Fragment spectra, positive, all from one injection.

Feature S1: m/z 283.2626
	55.0549(7) C4H7+
	57.0705(12) C4H9+
	67.0549(9) C5H7+
	69.0705(21) C5H9+
	71.0497(6) C4H7O+
	71.0861(8) C5H11+
	81.0704(18) C6H9+
	83.0861(22) C6H11+
	85.1017(8) C6H13+ (loss of C12H22O2)
	95.0859(26) C7H11+ (loss of C11H24O2)
	97.1015(12) C7H13+ (loss of C11H22O2)
	107.0859(6) C8H11+ (loss of C10H24O2)
	109.1015(17) C8H13+ (loss of C10H22O2)
	111.1171(6) C8H15+ (loss of C10H20O2)
	121.1015(9) C9H13+ (loss of C9H22O2)
	123.1169(10) C9H15+ (loss of C9H20O2)
	135.1170(9) C10H15+ (loss of C8H20O2)
	149.1328(8) C11H17+ (loss of C7H18O2)
	151.1484(5) C11H19+ (loss of C7H16O2)
	163.1481(5)
	218.8673(4)
	236.8786(5)
	241.8840(5)
	247.2421(10) C18H31+ (loss of 2 H2O)
	259.8948(7)
	265.2525(7) C18H33O+ (loss of H2O)
	266.1037(5)
	283.2632(100) C18H35O2+ (precursor)
Interpretation: C18H35O2+; most likely C18H34O2 as [M+H]+. No structure assigned. Elutes at 15.3 min.

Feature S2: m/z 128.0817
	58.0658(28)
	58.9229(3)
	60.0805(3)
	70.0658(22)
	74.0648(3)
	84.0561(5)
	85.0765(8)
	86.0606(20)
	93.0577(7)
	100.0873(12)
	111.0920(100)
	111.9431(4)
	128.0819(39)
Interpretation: Tentative composition C5H10N3O+. Elutes at 15.3 min.

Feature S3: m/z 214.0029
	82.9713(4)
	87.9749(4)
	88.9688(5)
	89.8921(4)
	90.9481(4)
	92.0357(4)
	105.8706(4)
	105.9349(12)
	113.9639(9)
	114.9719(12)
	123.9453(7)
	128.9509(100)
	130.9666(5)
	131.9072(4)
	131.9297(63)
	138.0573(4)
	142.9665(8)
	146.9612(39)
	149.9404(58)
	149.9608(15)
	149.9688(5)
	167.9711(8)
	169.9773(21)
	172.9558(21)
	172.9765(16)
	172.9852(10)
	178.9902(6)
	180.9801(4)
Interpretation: Reads as inorganic or metal-containing ion. Elutes at 15.3 min.

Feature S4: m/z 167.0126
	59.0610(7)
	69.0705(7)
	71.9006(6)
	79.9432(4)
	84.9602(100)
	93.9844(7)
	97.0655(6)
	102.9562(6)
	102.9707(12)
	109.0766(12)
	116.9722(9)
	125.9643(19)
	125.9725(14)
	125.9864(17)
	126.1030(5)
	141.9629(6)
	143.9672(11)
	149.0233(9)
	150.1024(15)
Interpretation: Reads as inorganic or metal-containing ion. Elutes at 15.3 min.

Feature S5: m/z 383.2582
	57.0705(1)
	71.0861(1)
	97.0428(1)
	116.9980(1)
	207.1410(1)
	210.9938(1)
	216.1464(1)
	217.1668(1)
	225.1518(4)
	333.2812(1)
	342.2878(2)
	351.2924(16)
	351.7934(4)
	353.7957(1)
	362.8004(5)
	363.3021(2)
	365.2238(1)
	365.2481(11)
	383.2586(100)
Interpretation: Neutral losses: H2O to 365.2481. Low-mass fragments fit 57.0705 C4H9+. Elutes at 15.4 min.

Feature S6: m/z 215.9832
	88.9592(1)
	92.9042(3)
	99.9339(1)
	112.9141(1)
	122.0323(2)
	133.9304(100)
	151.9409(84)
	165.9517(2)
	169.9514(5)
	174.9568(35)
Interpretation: Reads as inorganic or metal-containing ion. Elutes at 15.4 min.

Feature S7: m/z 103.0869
	59.0610(100) C2H7N2+ (loss of C2H4O)
	60.0451(37) C2H6NO+ (loss of C2H5N)
	61.0484(10)
	71.0298(20)
	80.0349(50)
	82.0143(21)
	85.0767(6) C4H9N2+ (loss of H2O)
	100.0247(40)
	101.0257(7)
Interpretation: C4H11N2O+; most likely C4H10N2O as [M+H]+. No structure assigned. Elutes at 15.4 min.
Chance of each structure for C4H10N2O [M+H]+: 3,5-dimethyl-1,2,4-oxadiazolidine, CC1NOC(C)N1: 0.18 | 2,5-dimethyl-1,3,4-oxadiazolidine, CC1NNC(C)O1: 0.07 | not listed: 0.75

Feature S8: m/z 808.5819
	67.0548(9) C5H7+
	69.0706(5) C5H9+
	81.0704(9) C6H9+
	83.0861(6) C6H11+
	86.0970(41) C5H12N+
	95.0861(12) C7H11+
	97.1012(5) C7H13+
	121.1010(6) C9H13+
	146.9818(100) C2H5NaO4P+
	150.9136(5)
	154.9882(5) C4H5NaO3P+
	221.1855(6)
	265.2518(7) C16H34NaO+
	347.0424(6)
	467.2553(6) C23H41NaO6P+
	539.0463(6)
	603.5336(15) C37H72NaO4+
	625.5160(62)
	664.4720(5) C36H68NNaO6P+ (loss of C8H16O2)
	749.5096(49) C41H75NaO8P+ (loss of C3H9N)
	808.5810(72) C44H84NNaO8P+ (precursor)
Interpretation: C44H84NNaO8P+; most likely C44H84NO8P as [M+Na]+. No structure assigned. Elutes at 15.4 min.

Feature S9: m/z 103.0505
	59.0611(100) C2H7N2+ (loss of CO2)
	60.0451(19) C2H6NO+ (loss of HNCO)
	61.0484(10)
	71.0297(15)
	80.0350(24)
	82.0143(13)
	85.0765(13)
	100.0247(26)
	101.0256(4)
Interpretation: C3H7N2O2+; most likely C3H6N2O2 as [M+H]+. No structure assigned. Elutes at 15.4 min.
Chance of each structure for C3H6N2O2 [M+H]+: Cycloserine, NC1CONC1=O: 0.34 | 3-Amino-2-oxazolidone, NN1CCOC1=O: 0.05 | not listed: 0.61

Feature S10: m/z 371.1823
	58.9017(2)
	68.0795(2)
	75.8722(2)
	88.1051(2)
	91.0575(2)
	111.0418(3) C4H8NaO2+
	199.9626(2)
	219.0778(3)
	219.0883(2)
	259.0576(28) C12H12NaO5+ (loss of C8H16)
	267.0392(2)
	292.0155(2)
	355.0661(3)
	371.1827(100) C20H28NaO5+ (precursor)
Interpretation: Tentative composition C20H28NaO5+. Elutes at 15.4 min.

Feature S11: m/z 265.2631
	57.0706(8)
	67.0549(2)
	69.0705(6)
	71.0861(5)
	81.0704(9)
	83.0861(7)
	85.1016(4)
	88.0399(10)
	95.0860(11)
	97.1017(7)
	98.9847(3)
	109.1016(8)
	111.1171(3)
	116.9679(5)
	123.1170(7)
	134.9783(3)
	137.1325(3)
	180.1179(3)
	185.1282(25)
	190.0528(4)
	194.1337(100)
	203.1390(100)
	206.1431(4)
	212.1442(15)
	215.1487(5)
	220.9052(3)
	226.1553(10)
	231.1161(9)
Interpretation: Low-mass fragments fit 123.1170 C9H15+, 109.1016 C8H13+, 97.1017 C7H13+, 95.0860 C7H11+, 83.0861 C6H11+, 81.0704 C6H9+, 71.0861 C5H11+, 69.0705 C5H9+, 57.0706 C4H9+. Elutes at 15.4 min.

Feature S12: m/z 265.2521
	55.0549(11) C4H7+
	57.0706(9) C4H9+
	67.0548(12) C5H7+ (loss of C13H26O)
	69.0705(24) C5H9+ (loss of C13H24O)
	71.0862(15) C5H11+ (loss of C13H22O)
	80.9163(6)
	81.0705(28) C6H9+ (loss of C12H24O)
	83.0860(22) C6H11+ (loss of C12H22O)
	95.0859(30) C7H11+ (loss of C11H22O)
	97.0652(8) C6H9O+ (loss of C12H24)
	97.1017(27) C7H13+ (loss of C11H20O)
	99.0808(10) C6H11O+ (loss of C12H22)
	106.0540(6)
	107.0859(9) C8H11+ (loss of C10H22O)
	109.1015(16) C8H13+ (loss of C10H20O)
	111.1171(12) C8H15+ (loss of C10H18O)
	121.1014(12) C9H13+ (loss of C9H20O)
	123.1174(7) C9H15+ (loss of C9H18O)
	125.9230(6)
	135.1168(20) C10H15+ (loss of C8H18O)
	149.1325(10) C11H17+ (loss of C7H16O)
	163.1478(11) C12H19+ (loss of C6H14O)
	191.1793(7) C14H23+ (loss of C4H10O)
	196.1179(9)
	219.1159(7)
	226.2419(6)
	247.2417(36)
	265.2522(100) C18H33O+ (precursor)
Interpretation: Composition C18H33O+; not identified further. Elutes at 15.4 min.

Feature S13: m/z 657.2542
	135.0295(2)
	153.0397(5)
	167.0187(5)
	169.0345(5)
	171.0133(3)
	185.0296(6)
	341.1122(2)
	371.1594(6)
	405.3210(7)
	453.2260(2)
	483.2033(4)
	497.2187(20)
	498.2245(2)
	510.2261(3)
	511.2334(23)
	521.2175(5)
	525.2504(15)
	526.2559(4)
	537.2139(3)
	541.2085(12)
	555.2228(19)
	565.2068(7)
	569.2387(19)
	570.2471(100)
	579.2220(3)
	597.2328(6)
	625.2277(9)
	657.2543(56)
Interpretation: Ranked ion formulas (unconfirmed): C34H41O13+ (92% of fragment height). The first would be C34H40O13 as [M+H]+. If C34H41O13+: main product ions: 625.2277 C33H37O12+, 597.2328 C32H37O11+, 569.2387 C31H37O10+, 565.2068 C31H33O10+, 555.2228 C30H35O10+, 541.2085 C29H33O10+, 525.2504 C30H37O8+, 521.2175 C30H33O8+, 511.2334 C29H35O8+, 497.2187 C28H33O8+, 483.2033 C27H31O8+, 185.0296 C4H9O8+, 169.0345 C4H9O7+, 167.0187 C4H7O7+, 153.0397 C4H9O6+. Elutes at 15.4 min.

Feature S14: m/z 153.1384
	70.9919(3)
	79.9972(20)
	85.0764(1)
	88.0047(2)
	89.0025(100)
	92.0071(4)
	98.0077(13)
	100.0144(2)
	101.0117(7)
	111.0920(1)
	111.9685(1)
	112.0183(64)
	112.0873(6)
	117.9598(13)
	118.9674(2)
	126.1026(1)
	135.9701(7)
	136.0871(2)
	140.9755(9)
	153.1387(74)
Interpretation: Composition C9H17N2+; not identified further. This ion alone may not settle the call. Some main peaks are unassigned, so the spectrum may be mixed. Elutes at 15.4 min.

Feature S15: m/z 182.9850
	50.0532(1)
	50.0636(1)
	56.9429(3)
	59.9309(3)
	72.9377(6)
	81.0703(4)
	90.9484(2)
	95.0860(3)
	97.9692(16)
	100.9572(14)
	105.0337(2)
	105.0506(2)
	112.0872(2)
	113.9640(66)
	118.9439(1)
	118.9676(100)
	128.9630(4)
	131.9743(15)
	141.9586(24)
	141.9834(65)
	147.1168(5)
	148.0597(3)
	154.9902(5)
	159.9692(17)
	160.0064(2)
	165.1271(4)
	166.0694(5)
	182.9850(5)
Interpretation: Probably not a sample metabolite as such: iron adduct ion, FeC5H7N2O2+. Elutes at 15.4 min.

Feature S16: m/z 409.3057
	67.0548(5) C5H7+
	81.0704(7) C6H9+
	83.0609(12) C4H7N2+
	83.0861(2)
	84.0449(24) C4H6NO+
	95.0860(5) C7H11+
	97.1018(1)
	101.0714(9) C4H9N2O+
	102.0553(4)
	109.1015(3)
	119.0856(1)
	121.1014(2)
	123.1170(2)
	129.0661(42) C5H9N2O2+
	130.0501(100) C5H8NO3+
	133.1014(2)
	147.0765(43) C5H11N2O3+
	147.1167(1)
	149.1327(1)
	163.1479(1)
	245.2258(3)
	263.2368(10) C18H31O+ (loss of C5H10N2O3)
	273.1117(2)
	280.2638(2)
	368.1967(2)
	368.2671(3)
	392.2798(2)
	409.3065(3) C23H41N2O4+ (precursor)
Interpretation: A weak lead: FA 18:2 amide of glutamine, C23H40N2O4, [M+H]+. Elutes at 15.4 min.

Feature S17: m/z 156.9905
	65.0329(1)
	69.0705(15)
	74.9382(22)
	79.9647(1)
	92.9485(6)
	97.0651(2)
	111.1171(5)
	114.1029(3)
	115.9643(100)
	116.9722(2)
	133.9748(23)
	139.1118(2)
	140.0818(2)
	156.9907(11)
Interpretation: Reads as inorganic or metal-containing ion. Elutes at 15.4 min.

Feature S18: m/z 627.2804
	220.7879(3)
	421.2390(6)
	433.3390(3)
	437.1970(3)
	451.2137(9)
	460.2258(3)
	465.2284(19)
	466.2353(4) C26H32N3O5+ (loss of C9H7NO2)
	477.2280(9)
	492.2516(6) C28H34N3O5+ (loss of C7H5NO2)
	494.2648(3)
	495.2758(7)
	521.2535(4)
	523.2351(6) C31H31N4O4+ (loss of C4H8O3)
	531.2393(6)
	533.2542(37)
	536.2408(41) C29H34N3O7+ (loss of C6H5N)
	538.2572(45) C29H36N3O7+ (loss of C6H3N)
	539.2645(71)
	540.2727(5)
	550.2582(3)
	565.2811(18) C34H37N4O4+ (loss of CH2O3)
	569.7158(3)
	583.2914(5) C34H39N4O5+ (loss of CO2)
	591.2598(21) C35H35N4O5+ (loss of 2 H2O)
	609.2120(4)
	609.2694(84)
	627.2804(100) C35H39N4O7+ (precursor)
Interpretation: C35H39N4O7+; most likely C35H38N4O7 as [M+H]+. No structure assigned. Class: Tetrapyrroles and derivatives. Elutes at 15.5 min.

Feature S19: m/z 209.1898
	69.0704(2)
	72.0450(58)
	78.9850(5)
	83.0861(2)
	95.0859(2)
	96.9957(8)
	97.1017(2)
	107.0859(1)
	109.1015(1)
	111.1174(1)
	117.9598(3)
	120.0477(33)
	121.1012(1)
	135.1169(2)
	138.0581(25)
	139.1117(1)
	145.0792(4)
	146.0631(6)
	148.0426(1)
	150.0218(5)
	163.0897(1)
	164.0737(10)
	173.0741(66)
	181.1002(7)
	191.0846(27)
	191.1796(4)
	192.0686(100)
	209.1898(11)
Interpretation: Tentative composition C14H25O+. This ion alone may not settle the call. Some main peaks are unassigned, so the spectrum may be mixed. Elutes at 15.5 min.

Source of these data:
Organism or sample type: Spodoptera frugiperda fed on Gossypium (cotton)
Acquired on: Q Exactive
Preparation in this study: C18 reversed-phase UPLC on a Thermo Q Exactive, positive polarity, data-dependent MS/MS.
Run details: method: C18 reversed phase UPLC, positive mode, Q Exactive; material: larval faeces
Title: Massive Cotton pos gutcontent faeces
